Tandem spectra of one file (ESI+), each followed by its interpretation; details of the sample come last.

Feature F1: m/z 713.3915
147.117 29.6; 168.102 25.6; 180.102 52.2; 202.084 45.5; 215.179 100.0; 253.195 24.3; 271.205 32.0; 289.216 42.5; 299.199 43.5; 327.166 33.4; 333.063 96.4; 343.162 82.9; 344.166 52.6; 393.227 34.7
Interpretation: Small ions: 147.117 C11H15+. No formula scored well. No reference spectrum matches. It comes off at 3.1 min.

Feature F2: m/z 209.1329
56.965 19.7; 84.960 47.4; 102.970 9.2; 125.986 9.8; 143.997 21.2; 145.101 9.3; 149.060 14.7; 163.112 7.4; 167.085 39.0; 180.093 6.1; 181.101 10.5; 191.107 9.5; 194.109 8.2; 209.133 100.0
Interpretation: Probably not a sample metabolite as such: calcium adduct ion, CaC10H21N2+. (p = 0.56). It comes off at 3.5 min.

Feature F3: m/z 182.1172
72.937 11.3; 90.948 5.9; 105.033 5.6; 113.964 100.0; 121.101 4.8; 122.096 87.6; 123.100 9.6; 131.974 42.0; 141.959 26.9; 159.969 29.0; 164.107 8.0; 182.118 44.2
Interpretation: Ion C10H16NO2+, likely [M+H]+ of C10H15NO2; structure open. Some main peaks are unassigned, so the spectrum may be mixed. It comes off at 3.5 min.

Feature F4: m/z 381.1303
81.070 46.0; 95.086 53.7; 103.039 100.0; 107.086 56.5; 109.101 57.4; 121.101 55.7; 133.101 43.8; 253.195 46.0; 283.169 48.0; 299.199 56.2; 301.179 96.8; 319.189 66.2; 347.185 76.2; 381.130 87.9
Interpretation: Tentative composition C20H22NaO6+. This spectrum alone may not be enough to confirm it. (p = 0.65). It comes off at 3.6 min.
Peak assignments: 81.070 C6H9+ | 95.086 C7H11+ | 103.039 C4H7O3+ | 107.086 C8H11+ | 109.101 C8H13+ | 121.101 C9H13+ | 133.101 C10H13+ | 381.130 C20H22NaO6+ precursor

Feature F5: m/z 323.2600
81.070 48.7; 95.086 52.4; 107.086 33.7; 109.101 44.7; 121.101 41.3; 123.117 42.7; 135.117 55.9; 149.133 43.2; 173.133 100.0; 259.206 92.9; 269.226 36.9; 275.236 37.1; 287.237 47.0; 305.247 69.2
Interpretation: Ion C20H35O3+, likely [M+H]+ of C20H34O3; structure open. (p = 0.78). It comes off at 4.4 min.
Peak assignments: 81.070 C6H9+ | 95.086 C7H11+ | 107.086 C8H11+ | 109.101 C8H13+ | 121.101 C9H13+ | 123.117 C9H15+ | 135.117 C10H15+ | 149.133 C11H17+ | 173.133 C13H17+ | 259.206 C18H27O+ loss of C2H8O2 | 269.226 C20H29+ loss of 3 H2O | 275.236 C19H31O+ loss of CH4O2 | 287.237 C20H31O+ loss of 2 H2O | 305.247 C20H33O2+ loss of H2O

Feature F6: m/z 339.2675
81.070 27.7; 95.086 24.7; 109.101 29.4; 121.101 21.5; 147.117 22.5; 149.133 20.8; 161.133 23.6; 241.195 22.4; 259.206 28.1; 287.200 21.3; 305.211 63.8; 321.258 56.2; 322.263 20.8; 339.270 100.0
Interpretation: Tentative composition C24H35O+. (p = 0.55). It comes off at 4.4 min.
Peak assignments: 81.070 C6H9+ | 95.086 C7H11+ | 109.101 C8H13+ | 121.101 C9H13+ | 147.117 C11H15+ | 149.133 C11H17+ | 161.133 C12H17+ | 241.195 C18H25+ loss of C6H10O | 259.206 C18H27O+ loss of C6H8 | 321.258 C24H33+ loss of H2O | 339.270 C24H35O+ precursor

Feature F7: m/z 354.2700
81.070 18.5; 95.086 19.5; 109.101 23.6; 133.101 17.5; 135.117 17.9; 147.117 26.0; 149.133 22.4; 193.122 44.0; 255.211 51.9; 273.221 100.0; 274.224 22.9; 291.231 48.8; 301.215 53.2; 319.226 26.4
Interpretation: Small ions: 149.133 C11H17+, 147.117 C11H15+, 135.117 C10H15+, 133.101 C10H13+, 109.101 C8H13+, 95.086 C7H11+, 81.070 C6H9+. No formula scored well. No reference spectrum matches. It comes off at 4.2 min.

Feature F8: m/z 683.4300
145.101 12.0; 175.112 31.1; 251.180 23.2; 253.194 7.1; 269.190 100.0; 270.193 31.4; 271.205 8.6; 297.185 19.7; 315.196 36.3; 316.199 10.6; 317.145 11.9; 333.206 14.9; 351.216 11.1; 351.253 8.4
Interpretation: Small ions: 145.101 C11H13+. No formula scored well. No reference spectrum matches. It comes off at 3.4 min.

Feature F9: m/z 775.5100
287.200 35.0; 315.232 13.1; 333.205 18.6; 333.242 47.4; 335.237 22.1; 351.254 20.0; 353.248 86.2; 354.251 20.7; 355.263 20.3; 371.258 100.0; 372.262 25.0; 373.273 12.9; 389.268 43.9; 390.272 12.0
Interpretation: No formula scored well. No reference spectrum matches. It comes off at 3.7 min.

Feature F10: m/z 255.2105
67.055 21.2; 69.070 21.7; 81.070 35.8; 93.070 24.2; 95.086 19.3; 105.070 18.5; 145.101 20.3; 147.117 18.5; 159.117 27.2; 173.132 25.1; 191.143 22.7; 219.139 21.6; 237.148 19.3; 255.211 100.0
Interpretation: Tentative composition C19H27+. (p = 0.84). It comes off at 3.0 min.
Peak assignments: 67.055 C5H7+ | 69.070 C5H9+ | 81.070 C6H9+ | 93.070 C7H9+ | 95.086 C7H11+ | 105.070 C8H9+ | 145.101 C11H13+ | 147.117 C11H15+ | 159.117 C12H15+ loss of C7H12 | 173.132 C13H17+ loss of C6H10 | 255.211 C19H27+ precursor

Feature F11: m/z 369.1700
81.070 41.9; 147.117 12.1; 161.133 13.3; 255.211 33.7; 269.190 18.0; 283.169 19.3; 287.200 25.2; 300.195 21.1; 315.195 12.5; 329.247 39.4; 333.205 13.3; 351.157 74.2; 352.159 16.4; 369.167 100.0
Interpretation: Tentative composition C20H26NaO5+. A better scan would help confirm this. (p = 0.79). It comes off at 4.0 min.
Peak assignments: 81.070 C6H9+ | 147.117 C11H15+ | 161.133 C12H17+ | 351.157 C20H24NaO4+ loss of H2O | 369.167 C20H26NaO5+ precursor

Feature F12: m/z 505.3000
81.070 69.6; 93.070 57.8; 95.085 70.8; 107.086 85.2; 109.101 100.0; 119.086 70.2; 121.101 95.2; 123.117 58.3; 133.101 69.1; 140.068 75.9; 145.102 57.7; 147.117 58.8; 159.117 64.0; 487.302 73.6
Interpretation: Small ions: 159.117 C12H15+, 147.117 C11H15+, 145.102 C11H13+, 133.101 C10H13+, 123.117 C9H15+, 121.101 C9H13+, 119.086 C9H11+, 109.101 C8H13+, 107.086 C8H11+, 95.085 C7H11+, 93.070 C7H9+, 81.070 C6H9+. Tentative formulas, best first: C25H45O10+ (85% of fragment height). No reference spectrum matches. It comes off at 3.9 min.

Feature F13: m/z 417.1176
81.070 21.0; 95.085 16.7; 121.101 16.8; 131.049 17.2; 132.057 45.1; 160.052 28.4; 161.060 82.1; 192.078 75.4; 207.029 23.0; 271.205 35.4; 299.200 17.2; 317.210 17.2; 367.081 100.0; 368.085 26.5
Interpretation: [M+H]+ of C21H20O9; a weak lead is Clemiscosin D, COc1cc(C2Oc3c(c(OC)cc4ccc(=O)oc34)OC2CO)cc(OC)c1O or something close to it. Likely class: Coumarinolignans. (p = 0.52). It comes off at 3.3 min.
Candidates for C21H20O9 [M+H]+, with the chance of each: 30% Cleomiscosin C, COc1cc(C2Oc3c(OC)cc4ccc(=O)oc4c3OC2CO)cc(OC)c1O | 14% Clemiscosin D, COc1cc(C2Oc3c(c(OC)cc4ccc(=O)oc34)OC2CO)cc(OC)c1O | 5% Aleuritin, COc1cc(C2Oc3c(OC)cc4oc(=O)ccc4c3OC2CO)cc(OC)c1O | 51% not listed
Peak assignments: 81.070 C6H9+ | 95.085 C7H11+ | 121.101 C9H13+ | 131.049 C9H7O+ | 161.060 C10H9O2+ | 207.029 C10H7O5+ | 367.081 C20H15O7+ loss of CH6O2

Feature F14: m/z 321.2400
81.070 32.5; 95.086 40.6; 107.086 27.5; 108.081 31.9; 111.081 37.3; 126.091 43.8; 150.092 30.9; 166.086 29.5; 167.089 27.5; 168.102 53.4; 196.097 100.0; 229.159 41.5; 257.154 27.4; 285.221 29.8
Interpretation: Tentative composition C20H33O3+. A better scan would help confirm this. It comes off at 3.0 min.

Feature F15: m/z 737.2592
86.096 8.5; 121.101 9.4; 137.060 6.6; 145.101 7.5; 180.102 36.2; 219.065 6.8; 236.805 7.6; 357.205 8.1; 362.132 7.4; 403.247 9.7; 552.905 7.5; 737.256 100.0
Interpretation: Small ions: 145.101 C11H13+, 121.101 C9H13+, 86.096 C5H12N+. Possible markers: 86.096 (leucine or isoleucine immonium). No formula scored well. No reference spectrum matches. It comes off at 4.4 min.

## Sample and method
Species: Rattus norvegicus
Instrument: Q Exactive
Preparation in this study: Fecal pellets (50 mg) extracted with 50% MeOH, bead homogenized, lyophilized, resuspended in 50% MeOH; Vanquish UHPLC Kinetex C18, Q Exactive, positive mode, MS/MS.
Material: feces
Title: ONR RatStudy
